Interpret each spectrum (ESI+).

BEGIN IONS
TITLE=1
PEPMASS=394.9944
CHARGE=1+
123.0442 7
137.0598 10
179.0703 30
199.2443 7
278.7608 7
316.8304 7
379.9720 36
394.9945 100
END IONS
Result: By mass alone: 137.0598 C8H9O2+, 123.0442 C7H7O2+. No formula scored well. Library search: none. Retention time: 10.0 min.

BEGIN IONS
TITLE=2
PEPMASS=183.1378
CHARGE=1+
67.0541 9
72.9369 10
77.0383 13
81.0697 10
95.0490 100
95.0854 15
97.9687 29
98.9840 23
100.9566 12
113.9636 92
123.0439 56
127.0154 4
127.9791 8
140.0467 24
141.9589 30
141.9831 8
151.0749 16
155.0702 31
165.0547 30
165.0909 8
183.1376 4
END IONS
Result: Ion C11H19O2+, likely [M+H]+ of C11H18O2; structure open. Some main peaks are unassigned, so the spectrum may be mixed. Retention time: 10.0 min.

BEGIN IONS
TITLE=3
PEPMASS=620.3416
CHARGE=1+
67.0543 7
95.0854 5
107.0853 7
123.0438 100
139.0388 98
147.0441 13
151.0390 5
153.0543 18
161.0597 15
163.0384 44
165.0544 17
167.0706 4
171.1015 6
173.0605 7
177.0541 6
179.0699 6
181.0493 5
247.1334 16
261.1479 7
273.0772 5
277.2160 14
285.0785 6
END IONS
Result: Tentative composition C33H50NO10+. Retention time: 10.0 min.
Assigned peaks: 67.0543 = C5H7+; 95.0854 = C7H11+; 107.0853 = C8H11+; 123.0438 = C7H7O2+; 139.0388 = C7H7O3+; 147.0441 = C9H7O2+; 151.0390 = C8H7O3+; 153.0543 = C8H9O3+; 161.0597 = C10H9O2+; 163.0384 = C9H7O3+; 165.0544 = C9H9O3+; 167.0706 = C9H11O3+; 171.1015 = C9H15O3+; 177.0541 = C10H9O3+; 179.0699 = C10H11O3+; 181.0493 = C9H9O4+; 247.1334 = C15H19O3+; 261.1479 = C16H21O3+; 277.2160 = C18H29O2+

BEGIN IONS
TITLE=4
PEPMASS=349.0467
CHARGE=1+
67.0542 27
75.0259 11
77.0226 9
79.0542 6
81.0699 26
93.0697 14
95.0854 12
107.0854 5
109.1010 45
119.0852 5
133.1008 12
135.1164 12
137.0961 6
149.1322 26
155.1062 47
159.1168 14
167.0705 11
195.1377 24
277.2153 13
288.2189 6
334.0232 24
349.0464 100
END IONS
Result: By mass alone: 167.0705 C9H11O3+, 137.0961 C9H13O+, 135.1164 C10H15+, 133.1008 C10H13+, 119.0852 C9H11+, 109.1010 C8H13+, 107.0854 C8H11+, 95.0854 C7H11+, 93.0697 C7H9+, 81.0699 C6H9+, 79.0542 C6H7+, 77.0226 C2H5O3+, 67.0542 C5H7+. No formula scored well. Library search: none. Retention time: 10.1 min.

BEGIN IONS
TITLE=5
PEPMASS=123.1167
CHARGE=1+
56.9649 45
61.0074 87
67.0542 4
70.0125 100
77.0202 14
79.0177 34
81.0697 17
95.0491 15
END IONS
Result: Composition C9H15+; not identified further. This scan alone may not settle the call. Some main peaks are unassigned, so the spectrum may be mixed. Retention time: 10.1 min.

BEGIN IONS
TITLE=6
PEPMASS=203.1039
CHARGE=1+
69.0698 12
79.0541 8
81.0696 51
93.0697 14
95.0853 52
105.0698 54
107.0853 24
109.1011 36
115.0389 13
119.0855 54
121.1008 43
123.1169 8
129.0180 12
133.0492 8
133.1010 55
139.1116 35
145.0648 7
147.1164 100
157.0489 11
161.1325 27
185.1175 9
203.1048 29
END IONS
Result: Tentative composition C11H16NaO2+. This spectrum alone may not be enough to confirm it. Retention time: 10.1 min.
Assigned peaks: 69.0698 = C5H9+ (C6H7NaO2 lost); 79.0541 = C6H7+ (C5H9NaO2 lost); 81.0696 = C6H9+ (C5H7NaO2 lost); 93.0697 = C7H9+ (C4H7NaO2 lost); 95.0853 = C7H11+ (C4H5NaO2 lost); 105.0698 = C8H9+ (C3H7NaO2 lost); 107.0853 = C8H11+ (C3H5NaO2 lost); 109.1011 = C8H13+ (C3H3NaO2 lost); 119.0855 = C9H11+ (C2H5NaO2 lost); 121.1008 = C9H13+ (C2H3NaO2 lost); 123.1169 = C9H15+ (C2HNaO2 lost); 133.1010 = C10H13+ (CH3NaO2 lost); 139.1116 = C9H15O+ (C2HNaO lost); 203.1048 = C11H16NaO2+ precursor

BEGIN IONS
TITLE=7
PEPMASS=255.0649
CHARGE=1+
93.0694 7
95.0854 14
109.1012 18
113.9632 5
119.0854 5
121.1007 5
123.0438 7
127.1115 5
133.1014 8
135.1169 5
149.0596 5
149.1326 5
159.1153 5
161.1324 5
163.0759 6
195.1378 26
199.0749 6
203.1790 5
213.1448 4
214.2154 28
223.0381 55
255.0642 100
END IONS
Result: Tentative composition C15H11O4+. Retention time: 10.2 min.

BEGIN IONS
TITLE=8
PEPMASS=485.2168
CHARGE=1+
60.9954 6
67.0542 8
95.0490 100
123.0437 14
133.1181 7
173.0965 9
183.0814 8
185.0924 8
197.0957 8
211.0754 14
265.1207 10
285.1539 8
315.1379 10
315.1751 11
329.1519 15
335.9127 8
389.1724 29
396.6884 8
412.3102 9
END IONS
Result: Tentative composition C27H33O8+. Retention time: 10.3 min.
Assigned peaks: 67.0542 = C5H7+; 95.0490 = C6H7O+; 123.0437 = C7H7O2+; 173.0965 = C12H13O+; 197.0957 = C14H13O+; 211.0754 = C14H11O2+; 285.1539 = C11H25O8+; 315.1751 = C23H23O+ (C4H10O7 lost)

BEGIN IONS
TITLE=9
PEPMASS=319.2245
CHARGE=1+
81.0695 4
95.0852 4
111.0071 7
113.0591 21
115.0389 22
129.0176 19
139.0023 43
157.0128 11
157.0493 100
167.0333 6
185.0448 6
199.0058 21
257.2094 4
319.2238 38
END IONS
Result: By mass alone: 115.0389 C5H7O3+, 111.0071 C5H3O3+. No formula scored well. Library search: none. Retention time: 10.4 min.

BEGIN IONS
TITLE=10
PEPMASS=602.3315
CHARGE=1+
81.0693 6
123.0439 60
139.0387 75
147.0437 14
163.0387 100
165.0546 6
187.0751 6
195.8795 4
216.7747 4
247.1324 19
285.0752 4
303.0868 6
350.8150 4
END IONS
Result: Tentative formulas, best first: C33H48NO9+ (78% of fragment height). Assuming C33H48NO9+: main product ions: 303.0868 C16H15O6+, 285.0752 C16H13O5+, 247.1324 C15H19O3+, 187.0751 C12H11O2+, 165.0546 C9H9O3+, 163.0387 C9H7O3+, 147.0437 C9H7O2+, 139.0387 C7H7O3+, 123.0439 C7H7O2+, 81.0693 C6H9+. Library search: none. Retention time: 10.4 min.

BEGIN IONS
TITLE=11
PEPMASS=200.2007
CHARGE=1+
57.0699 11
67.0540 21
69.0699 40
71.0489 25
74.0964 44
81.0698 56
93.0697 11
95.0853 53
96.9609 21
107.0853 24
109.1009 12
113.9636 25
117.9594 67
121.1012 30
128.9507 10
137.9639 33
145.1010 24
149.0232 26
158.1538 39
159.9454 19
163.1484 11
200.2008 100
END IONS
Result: Ion C12H26NO+, likely [M+H]+ of C12H25NO; structure open. Retention time: 10.4 min.
Assigned peaks: 57.0699 = C4H9+ (C8H17NO lost); 67.0540 = C5H7+ (C7H19NO lost); 69.0699 = C5H9+ (C7H17NO lost); 71.0489 = C4H7O+ (C8H19N lost); 74.0964 = C4H12N+ (C8H14O lost); 81.0698 = C6H9+ (C6H17NO lost); 93.0697 = C7H9+ (C5H17NO lost); 95.0853 = C7H11+ (C5H15NO lost); 107.0853 = C8H11+ (C4H15NO lost); 109.1009 = C8H13+ (C4H13NO lost); 158.1538 = C9H20NO+ (C3H6 lost); 200.2008 = C12H26NO+ precursor
Chance of each structure for C12H25NO [M+H]+: 0.16 N,N-diethyloctanamide, CCCCCCCC(=O)N(CC)CC; 0.84 none of these

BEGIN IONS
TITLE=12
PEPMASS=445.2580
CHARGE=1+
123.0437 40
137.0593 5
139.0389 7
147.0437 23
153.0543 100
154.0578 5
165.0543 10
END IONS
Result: Ion C26H37O6+, likely [M+H]+ of C26H36O6; structure open. Retention time: 10.4 min.
Assigned peaks: 123.0437 = C7H7O2+; 137.0593 = C8H9O2+; 139.0389 = C7H7O3+; 147.0437 = C9H7O2+; 153.0543 = C8H9O3+; 165.0543 = C9H9O3+

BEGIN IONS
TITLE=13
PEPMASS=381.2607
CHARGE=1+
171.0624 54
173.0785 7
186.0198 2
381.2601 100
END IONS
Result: Ion C20H38NaO5+, likely [M+Na]+ of C20H38O5; structure open. This ion alone may not settle the call. Retention time: 10.4 min.
Assigned peaks: 171.0624 = C6H12NaO4+; 173.0785 = C6H14NaO4+; 381.2601 = C20H38NaO5+ precursor

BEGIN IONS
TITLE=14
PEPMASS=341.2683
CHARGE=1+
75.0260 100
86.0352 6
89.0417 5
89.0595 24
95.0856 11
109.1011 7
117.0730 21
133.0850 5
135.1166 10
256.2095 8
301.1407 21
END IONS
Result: Ion C20H37O4+, likely [M+H]+ of C20H36O4; structure open. Some main peaks are unassigned, so the spectrum may be mixed. Retention time: 10.5 min.

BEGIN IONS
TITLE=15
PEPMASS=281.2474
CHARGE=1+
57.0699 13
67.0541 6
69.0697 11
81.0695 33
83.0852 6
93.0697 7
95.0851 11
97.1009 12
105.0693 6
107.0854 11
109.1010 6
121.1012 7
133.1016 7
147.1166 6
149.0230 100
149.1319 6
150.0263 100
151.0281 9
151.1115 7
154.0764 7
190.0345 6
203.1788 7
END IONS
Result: Composition C18H33O2+; not identified further. This scan alone may not settle the call. Some main peaks are unassigned, so the spectrum may be mixed. Retention time: 10.5 min.

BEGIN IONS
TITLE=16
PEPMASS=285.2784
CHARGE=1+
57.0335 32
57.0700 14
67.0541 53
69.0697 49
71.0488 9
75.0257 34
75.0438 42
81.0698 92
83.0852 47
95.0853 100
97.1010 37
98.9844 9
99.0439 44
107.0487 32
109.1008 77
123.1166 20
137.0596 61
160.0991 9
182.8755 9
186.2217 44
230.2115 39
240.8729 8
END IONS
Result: Ion C18H37O2+, likely [M+H]+ of C18H36O2; structure open. Retention time: 10.5 min.
Assigned peaks: 57.0335 = C3H5O+; 57.0700 = C4H9+; 67.0541 = C5H7+; 69.0697 = C5H9+; 71.0488 = C4H7O+; 75.0438 = C3H7O2+; 81.0698 = C6H9+; 83.0852 = C6H11+; 95.0853 = C7H11+ (C11H26O2 lost); 97.1010 = C7H13+ (C11H24O2 lost); 109.1008 = C8H13+ (C10H24O2 lost); 123.1166 = C9H15+ (C9H22O2 lost)

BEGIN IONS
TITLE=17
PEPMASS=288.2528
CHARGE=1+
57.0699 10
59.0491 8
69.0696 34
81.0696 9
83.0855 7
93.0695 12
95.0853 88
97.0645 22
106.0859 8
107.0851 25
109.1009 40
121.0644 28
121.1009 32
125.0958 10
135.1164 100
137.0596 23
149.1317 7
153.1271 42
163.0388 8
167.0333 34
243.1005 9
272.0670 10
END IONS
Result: Ion C16H34NO3+, likely [M+NH4]+ of C16H30O3; structure open. Retention time: 10.5 min.
Assigned peaks: 57.0699 = C4H9+; 59.0491 = C3H7O+; 69.0696 = C5H9+; 81.0696 = C6H9+; 83.0855 = C6H11+; 93.0695 = C7H9+ (C9H25NO3 lost); 95.0853 = C7H11+ (C9H23NO3 lost); 97.0645 = C6H9O+ (C10H25NO2 lost); 107.0851 = C8H11+ (C8H23NO3 lost); 109.1009 = C8H13+ (C8H21NO3 lost); 121.0644 = C8H9O+ (C8H25NO2 lost); 121.1009 = C9H13+ (C7H21NO3 lost); 125.0958 = C8H13O+ (C8H21NO2 lost); 135.1164 = C10H15+ (C6H19NO3 lost); 149.1317 = C11H17+ (C5H17NO3 lost); 153.1271 = C10H17O+ (C6H17NO2 lost)
Chance of each structure for C16H30O3 [M+NH4]+: 0.17 7-(2-hydroxyethoxy)-2,4,7,9-tetramethyldec-5-yn-4-ol, CC(C)CC(C)(O)C#CC(C)(CC(C)C)OCCO; 0.83 none of these

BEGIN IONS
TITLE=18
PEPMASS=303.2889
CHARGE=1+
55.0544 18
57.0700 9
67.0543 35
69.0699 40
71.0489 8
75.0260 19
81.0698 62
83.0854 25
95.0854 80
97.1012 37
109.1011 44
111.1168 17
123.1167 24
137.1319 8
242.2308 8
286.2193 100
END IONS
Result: Tentative composition C18H39O3+. This ion alone may not settle the call. Retention time: 10.5 min.
Assigned peaks: 55.0544 = C4H7+; 57.0700 = C4H9+; 67.0543 = C5H7+; 69.0699 = C5H9+; 71.0489 = C4H7O+; 81.0698 = C6H9+; 83.0854 = C6H11+; 95.0854 = C7H11+; 97.1012 = C7H13+; 109.1011 = C8H13+ (C10H26O3 lost); 111.1168 = C8H15+ (C10H24O3 lost); 123.1167 = C9H15+ (C9H24O3 lost); 137.1319 = C10H17+ (C8H22O3 lost)

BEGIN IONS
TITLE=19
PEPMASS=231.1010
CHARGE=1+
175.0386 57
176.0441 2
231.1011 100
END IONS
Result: Ion C14H15O3+, likely [M+H]+ of C14H14O3; structure open. Retention time: 10.5 min.
Assigned peaks: 175.0386 = C10H7O3+ (C4H8 lost); 231.1011 = C14H15O3+ precursor
Chance of each structure for C14H14O3 [M+H]+: 0.14 Demethylsuberosin, CC(C)=CCc1cc2ccc(=O)oc2cc1O; 0.86 none of these

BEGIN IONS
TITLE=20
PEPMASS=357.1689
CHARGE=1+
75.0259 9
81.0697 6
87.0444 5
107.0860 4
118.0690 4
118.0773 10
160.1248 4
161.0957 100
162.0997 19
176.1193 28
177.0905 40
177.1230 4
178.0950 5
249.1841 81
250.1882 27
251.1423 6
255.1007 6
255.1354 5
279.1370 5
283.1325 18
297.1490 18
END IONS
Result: Ion C21H25O5+, likely [M+H]+ of C21H24O5; structure open. Retention time: 10.6 min.
Assigned peaks: 81.0697 = C6H9+; 87.0444 = C4H7O2+; 107.0860 = C8H11+; 161.0957 = C11H13O+ (C10H12O4 lost); 176.1193 = C12H16O+•; 177.0905 = C11H13O2+ (C10H12O3 lost); 251.1423 = C18H19O+ (C3H6O4 lost); 255.1007 = C16H15O3+ (C5H10O2 lost); 279.1370 = C19H19O2+ (C2H6O3 lost); 283.1325 = C18H19O3+ (C3H6O2 lost); 297.1490 = C19H21O3+ (C2H4O2 lost)

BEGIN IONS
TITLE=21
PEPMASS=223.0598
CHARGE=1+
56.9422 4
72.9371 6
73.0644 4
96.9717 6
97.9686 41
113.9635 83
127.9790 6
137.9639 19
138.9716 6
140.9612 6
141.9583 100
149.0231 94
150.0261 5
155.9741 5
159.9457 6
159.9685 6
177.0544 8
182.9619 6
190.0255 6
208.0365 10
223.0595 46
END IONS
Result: Ion C11H11O5+, likely [M+H]+ of C11H10O5; structure open. Some main peaks are unassigned, so the spectrum may be mixed. Retention time: 10.6 min.

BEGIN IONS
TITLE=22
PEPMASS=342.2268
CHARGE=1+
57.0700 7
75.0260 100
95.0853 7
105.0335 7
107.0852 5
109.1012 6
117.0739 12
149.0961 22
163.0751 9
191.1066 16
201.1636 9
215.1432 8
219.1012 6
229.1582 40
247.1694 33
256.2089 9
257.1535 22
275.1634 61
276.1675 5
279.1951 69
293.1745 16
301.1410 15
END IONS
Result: Ion C18H32NO5+, likely [M+NH4]+ of C18H28O5; structure open. Retention time: 10.7 min.
Assigned peaks: 57.0700 = C4H9+; 95.0853 = C7H11+; 105.0335 = C7H5O+; 107.0852 = C8H11+; 109.1012 = C8H13+; 149.0961 = C10H13O+ (C8H19NO4 lost); 163.0751 = C10H11O2+ (C8H21NO3 lost); 201.1636 = C15H21+ (C3H11NO5 lost); 215.1432 = C15H19O+ (C3H13NO4 lost); 229.1582 = C16H21O+ (C2H11NO4 lost); 247.1694 = C16H23O2+ (C2H9NO3 lost); 257.1535 = C17H21O2+ (CH11NO3 lost); 275.1634 = C17H23O3+ (CH9NO2 lost); 279.1951 = C17H27O3+ (CH5NO2 lost); 293.1745 = C17H25O4+ (CH7NO lost)

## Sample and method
Listed for the study as a whole: Aspergillaceae sp., Meruliaceae sp.
Mass spectrometer: Q Exactive Plus
Preparation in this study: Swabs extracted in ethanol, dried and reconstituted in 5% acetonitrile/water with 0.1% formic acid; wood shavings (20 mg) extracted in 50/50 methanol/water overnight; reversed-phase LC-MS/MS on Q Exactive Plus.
Extract: 50/50 methanol/water
Material: unwetted wood shavings
Project: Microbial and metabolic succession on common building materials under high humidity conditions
Tags: metabolomics, built environment, wood
